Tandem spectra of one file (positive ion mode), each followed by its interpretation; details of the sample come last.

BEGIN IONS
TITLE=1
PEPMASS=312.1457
294.135 100 C15H20NO5+ loss of H2O
149.060 75 C9H9O2+
248.127 68 C14H18NO3+ loss of CH2O2 + H2O
276.125 37 C15H18NO4+ loss of 2 H2O
295.136 30
120.082 26 C8H10N+
169.033 21
178.086 20 C10H12NO2+
312.147 18 C15H22NO6+ (precursor)
166.090 17
132.084 15
213.126 12
292.114 11
100.119 11
197.130 10
190.090 10
91.053 10 C7H7+
145.072 10
END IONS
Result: Ion C15H22NO6+, likely [M+H]+ of C15H21NO6; structure open. A better scan would help confirm this. Estimated probability 0.92. It comes off at 0.9 min.
Candidates for C15H21NO6 [M+H]+, with the chance of each: CC1OC(O)(CNC(Cc2ccccc2)C(=O)O)C(O)C1O (in silico), p=0.13; CC1OC(O)C(NC(Cc2ccccc2)C(=O)O)C(O)C1O (in silico), p=0.03; other, p=0.84

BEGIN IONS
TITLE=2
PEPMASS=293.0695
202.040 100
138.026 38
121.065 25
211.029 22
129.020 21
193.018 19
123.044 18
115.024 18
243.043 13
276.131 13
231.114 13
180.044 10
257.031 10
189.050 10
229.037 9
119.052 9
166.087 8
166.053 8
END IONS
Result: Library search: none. Ranked ion formulas (unconfirmed): C12H13N4O3S+ (score 0.19, explains 83%). It comes off at 0.9 min.

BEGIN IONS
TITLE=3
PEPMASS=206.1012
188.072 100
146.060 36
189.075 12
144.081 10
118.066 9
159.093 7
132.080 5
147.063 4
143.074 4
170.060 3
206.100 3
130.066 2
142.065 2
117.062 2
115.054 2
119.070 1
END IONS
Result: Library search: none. No confident formula. Fragments with one fitting formula: 144.081 C10H10N+, 132.080 C9H10N+, 118.066 C8H8N+. It comes off at 0.9 min.

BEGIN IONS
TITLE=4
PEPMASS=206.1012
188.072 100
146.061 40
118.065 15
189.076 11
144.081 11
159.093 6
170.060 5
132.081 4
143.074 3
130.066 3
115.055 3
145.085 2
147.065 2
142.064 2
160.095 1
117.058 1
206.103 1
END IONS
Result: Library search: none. No confident formula. Fragments with one fitting formula: 144.081 C10H10N+, 118.065 C8H8N+. It comes off at 1.0 min.

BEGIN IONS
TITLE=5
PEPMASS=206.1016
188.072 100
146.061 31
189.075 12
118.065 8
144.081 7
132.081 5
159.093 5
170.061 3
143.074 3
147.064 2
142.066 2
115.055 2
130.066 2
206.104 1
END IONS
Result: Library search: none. No confident formula. Fragments with one fitting formula: 144.081 C10H10N+, 132.081 C9H10N+, 118.065 C8H8N+. It comes off at 1.0 min.

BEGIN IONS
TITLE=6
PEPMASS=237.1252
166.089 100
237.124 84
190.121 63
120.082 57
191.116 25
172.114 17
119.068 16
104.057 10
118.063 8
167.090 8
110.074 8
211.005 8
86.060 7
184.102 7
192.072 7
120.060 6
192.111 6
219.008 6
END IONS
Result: Ion formula probably C12H17N2O3+. It comes off at 1.0 min.

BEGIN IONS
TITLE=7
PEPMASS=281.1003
136.064 100
162.040 77 C6H4N5O+
281.101 43 C10H13N6O4+ (precursor)
133.034 20
104.053 19
150.060 18
84.046 17
163.049 13
120.068 12
151.061 10 C6H7N4O+
152.055 8
263.080 8
137.066 8
262.125 7
152.019 7
156.136 7
102.052 6
111.117 6
END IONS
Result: Ion C10H13N6O4+, likely [M+H]+ of C10H12N6O4; structure open. Estimated probability 0.78. It comes off at 1.0 min.

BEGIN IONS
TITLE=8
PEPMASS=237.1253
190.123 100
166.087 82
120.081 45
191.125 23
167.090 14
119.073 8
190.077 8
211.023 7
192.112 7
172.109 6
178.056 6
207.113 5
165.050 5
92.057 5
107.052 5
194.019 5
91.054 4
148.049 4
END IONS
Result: Ion C12H17N2O3+, likely [M+H]+ of C12H16N2O3; structure open. It comes off at 1.0 min.

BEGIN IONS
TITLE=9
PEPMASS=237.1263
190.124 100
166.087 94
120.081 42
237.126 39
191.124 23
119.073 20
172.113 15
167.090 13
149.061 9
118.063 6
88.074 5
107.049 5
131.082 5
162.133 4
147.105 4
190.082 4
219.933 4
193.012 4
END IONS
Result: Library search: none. No confident formula. Fragments with one fitting formula: 172.113 C12H14N+. It comes off at 1.0 min.

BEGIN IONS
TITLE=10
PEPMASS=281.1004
136.062 100 C5H6N5+
162.041 55 C6H4N5O+
281.100 49 C10H13N6O4+ (precursor)
137.066 12
120.065 10 C4H10NO3+
279.103 6
187.087 5
105.054 5 C4H9O3+
163.045 5
150.059 4
240.000 4
120.095 4
166.088 4
106.042 4
141.065 4
168.068 4
267.137 4
169.139 3
END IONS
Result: Tentatively 3-hydroxy-2-(7H-purin-6-ylcarbamoylamino)butanoic acid, CC(O)C(NC(=O)Nc1ncnc2nc[nH]c12)C(=O)O (C10H12N6O4, [M+H]+). Estimated probability 0.60. It comes off at 1.0 min.
Candidates for C10H12N6O4 [M+H]+, with the chance of each: 3-hydroxy-2-(7H-purin-6-ylcarbamoylamino)butanoic acid, CC(O)C(NC(=O)Nc1ncnc2nc[nH]c12)C(=O)O, p=0.60; other, p=0.40

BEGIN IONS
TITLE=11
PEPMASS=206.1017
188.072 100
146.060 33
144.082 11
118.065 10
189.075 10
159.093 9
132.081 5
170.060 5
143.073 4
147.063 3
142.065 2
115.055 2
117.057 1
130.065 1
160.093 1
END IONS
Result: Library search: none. No confident formula. Fragments with one fitting formula: 144.082 C10H10N+. It comes off at 1.0 min.

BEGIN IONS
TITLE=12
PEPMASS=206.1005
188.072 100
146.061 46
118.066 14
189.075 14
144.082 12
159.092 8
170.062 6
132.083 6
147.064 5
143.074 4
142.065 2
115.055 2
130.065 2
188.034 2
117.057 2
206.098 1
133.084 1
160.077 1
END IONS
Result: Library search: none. No confident formula. Fragments with one fitting formula: 144.082 C10H10N+, 118.066 C8H8N+. It comes off at 1.0 min.

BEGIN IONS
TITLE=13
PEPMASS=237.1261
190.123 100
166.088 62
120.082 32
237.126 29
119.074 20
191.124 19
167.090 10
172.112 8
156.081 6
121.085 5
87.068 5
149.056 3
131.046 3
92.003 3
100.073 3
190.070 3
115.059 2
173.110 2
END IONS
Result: Ion C12H17N2O3+, likely [M+H]+ of C12H16N2O3; structure open. It comes off at 1.0 min.

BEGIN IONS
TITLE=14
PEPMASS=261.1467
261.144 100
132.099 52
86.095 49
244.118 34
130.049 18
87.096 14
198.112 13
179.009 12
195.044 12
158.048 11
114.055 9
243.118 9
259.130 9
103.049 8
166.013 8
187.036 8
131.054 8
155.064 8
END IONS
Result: Ion formula probably C11H21N2O5+. It comes off at 1.0 min.

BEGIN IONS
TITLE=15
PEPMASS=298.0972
136.063 100 C5H6N5+ protonated adenine
298.097 15 C11H16N5O3S+ (precursor)
137.066 5
163.046 4
219.029 4
120.068 3
217.017 3
180.090 3
284.148 2
103.021 2
170.043 2
176.022 2
178.034 2
183.108 2
209.041 2
276.091 2
296.107 2
84.083 2
END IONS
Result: [M+H]+ of C11H15N5O3S, probably 5'-methylthioadenosine, CSCC1OC(n2cnc3c(N)ncnc32)C(O)C1O. Estimated probability 0.81. It comes off at 1.1 min.
Candidates for C11H15N5O3S [M+H]+, with the chance of each: 5'-methylthioadenosine, CSCC1OC(n2cnc3c(N)ncnc32)C(O)C1O, p=0.81; CSC1C(O)C(CO)OC1n1cnc2c(N)ncnc21, p=0.05; other, p=0.14

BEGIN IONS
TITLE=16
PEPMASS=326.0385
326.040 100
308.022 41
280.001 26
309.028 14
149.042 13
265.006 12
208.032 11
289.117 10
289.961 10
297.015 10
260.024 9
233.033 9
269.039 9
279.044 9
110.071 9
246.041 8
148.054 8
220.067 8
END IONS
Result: Ion formula probably C11H12N5O3S2+. A better scan would help confirm this. It comes off at 1.6 min.

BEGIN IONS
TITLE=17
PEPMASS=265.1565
120.081 100 C8H10N+
121.084 28
265.158 27 C14H21N2O3+ (precursor)
220.142 12
223.139 10
86.100 9
113.091 9
122.060 9 C7H8NO+
197.008 8
195.076 8 C9H11N2O3+ loss of C5H10
178.040 7
263.096 7
197.927 6
175.120 6
117.956 6
210.041 5
243.063 5
228.055 5
END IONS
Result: Ion formula probably C14H21N2O3+. Estimated probability 0.66. It comes off at 1.6 min.
Candidates for C14H20N2O3 [M+H]+, with the chance of each: Phenylalanylvaline, CC(C)C(NC(=O)C(N)Cc1ccccc1)C(=O)O, p=0.19; other, p=0.81

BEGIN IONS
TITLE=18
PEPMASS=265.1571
120.082 100 C8H10N+
222.081 19
121.085 15
162.011 12
103.050 12 C3H7N2O2+
145.106 10
201.008 9
157.085 9 C8H13O3+
247.139 9
243.157 8
252.026 8
257.066 8
158.999 8
263.140 8
186.910 7
199.024 7
170.100 7
224.065 7
END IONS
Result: Tentatively Phenylalanylvaline, CC(C)C(NC(=O)C(N)Cc1ccccc1)C(=O)O or a related isomer (C14H20N2O3, [M+H]+). Class: Carboxylic acids and derivatives. A better scan would help confirm this. Estimated probability 0.66. It comes off at 1.7 min.
Candidates for C14H20N2O3 [M+H]+, with the chance of each: Phenylalanylvaline, CC(C)C(NC(=O)C(N)Cc1ccccc1)C(=O)O, p=0.66; other, p=0.34

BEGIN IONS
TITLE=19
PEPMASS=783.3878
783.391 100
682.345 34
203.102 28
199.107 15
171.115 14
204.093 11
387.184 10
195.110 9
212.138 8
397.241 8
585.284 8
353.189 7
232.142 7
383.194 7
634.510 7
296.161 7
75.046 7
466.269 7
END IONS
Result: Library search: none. No confident formula. It comes off at 1.8 min.

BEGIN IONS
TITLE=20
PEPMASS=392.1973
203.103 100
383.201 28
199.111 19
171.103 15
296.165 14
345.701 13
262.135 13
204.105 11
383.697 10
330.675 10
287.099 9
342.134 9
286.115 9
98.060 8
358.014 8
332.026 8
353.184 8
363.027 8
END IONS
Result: Ion formula probably C23H26N3O3+. It comes off at 1.8 min.

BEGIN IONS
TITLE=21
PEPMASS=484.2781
213.125 100 C10H17N2O3+
484.272 20 C22H38N5O7+ (precursor)
314.171 18 C14H24N3O5+
143.119 12 C7H15N2O+
171.111 11
466.270 10 C22H36N5O6+ loss of H2O
214.126 9
270.138 9
127.090 9
116.069 8
370.000 8
126.066 8 C5H8N3O+
298.110 8
215.129 8
75.043 7
402.143 7
369.050 7
376.963 6
END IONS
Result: Ion C22H38N5O7+, likely [M+H]+ of C22H37N5O7; structure open. A better scan would help confirm this. Estimated probability 0.91. It comes off at 1.9 min.

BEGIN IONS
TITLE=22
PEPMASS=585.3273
314.176 100 C19H24NO3+
585.321 85 C26H45N6O9+ (precursor)
217.119 61
415.210 36
315.174 27
204.081 18 C15H10N+
143.118 16 C7H15N2O+
270.128 16
271.144 15 C16H19N2O2+
385.224 14 C20H33O7+
296.156 13 C9H22N5O6+
183.122 13
498.119 13
349.411 12
369.219 12
337.075 11 C8H13N6O9+
479.008 11
556.839 11
END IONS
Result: Ion C26H45N6O9+, likely [M+H]+ of C26H44N6O9; structure open. A better scan would help confirm this. Estimated probability 0.90. It comes off at 1.9 min.
Candidates for C26H44N6O9 [M+H]+, with the chance of each: CC(N)C(=O)NC(C(=O)NC(C(=O)N1CCCC1C(=O)N1CCCC1C(=O)NC(C(=O)O)C(C)O)C(C)O)C(C)C (in silico), p=0.14; other, p=0.86

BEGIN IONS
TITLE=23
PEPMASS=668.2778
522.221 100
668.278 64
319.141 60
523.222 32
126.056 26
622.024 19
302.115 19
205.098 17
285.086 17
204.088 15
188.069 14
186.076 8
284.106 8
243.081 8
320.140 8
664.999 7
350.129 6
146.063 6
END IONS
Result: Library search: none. Ranked ion formulas (unconfirmed): C39H43NO7P+ (score 0.17, explains 85%). Losses from the precursor: C6H10O4 to 522.221. It comes off at 1.9 min.

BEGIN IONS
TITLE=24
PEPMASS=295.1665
136.076 100 C8H10NO+
119.051 14
91.054 13 C7H7+
171.112 11 C8H15N2O2+
137.079 11
217.118 8 C9H17N2O4+ loss of C6H6
102.056 7 C4H8NO2+
285.768 5
143.120 5
272.166 5
179.005 5
118.066 5 C8H8N+
199.108 5 C9H15N2O3+ loss of C6H8O
172.113 4
293.209 4
252.150 4
145.127 4
227.165 3
END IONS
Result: Likely H-Tyr-Leu-OH, CC(C)CC(NC(=O)C(N)Cc1ccc(O)cc1)C(=O)O or a close isomer (C15H22N2O4, [M+H]+). Estimated probability 0.88. It comes off at 1.9 min.
Candidates for C15H22N2O4 [M+H]+, with the chance of each: H-Tyr-Leu-OH, CC(C)CC(NC(=O)C(N)Cc1ccc(O)cc1)C(=O)O, p=0.37; H-Tyr-Ile-OH, CCC(C)C(NC(=O)C(N)Cc1ccc(O)cc1)C(=O)O, p=0.09; other, p=0.54

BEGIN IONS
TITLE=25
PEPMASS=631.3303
631.331 100 C27H47N6O11+ (precursor)
245.114 98
159.114 30 C7H15N2O2+
387.225 29
346.163 21
187.108 16 C8H15N2O3+
246.120 14
388.230 10
286.176 9 C13H24N3O4+
613.324 6 C27H45N6O10+ loss of H2O
445.227 6
347.165 5
173.132 4 C13H17+
201.121 4
187.081 3
160.119 3
629.275 3
245.066 3
END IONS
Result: Ion C27H47N6O11+, likely [M+H]+ of C27H46N6O11; structure open. Class: Polypeptides. Estimated probability 0.84. It comes off at 1.9 min.

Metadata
Source: Homo sapiens
Instrument: impact
Preparation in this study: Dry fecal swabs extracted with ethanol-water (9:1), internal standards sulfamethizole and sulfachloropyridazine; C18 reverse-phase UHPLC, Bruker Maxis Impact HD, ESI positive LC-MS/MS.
Sample metadata: method: C18 reverse phase, ESI positive, Maxis Impact HD; clinical group: healthy; time: day 2; extract: ethanol-water (9:1); material: feces
Dataset: Malawi Legume Study
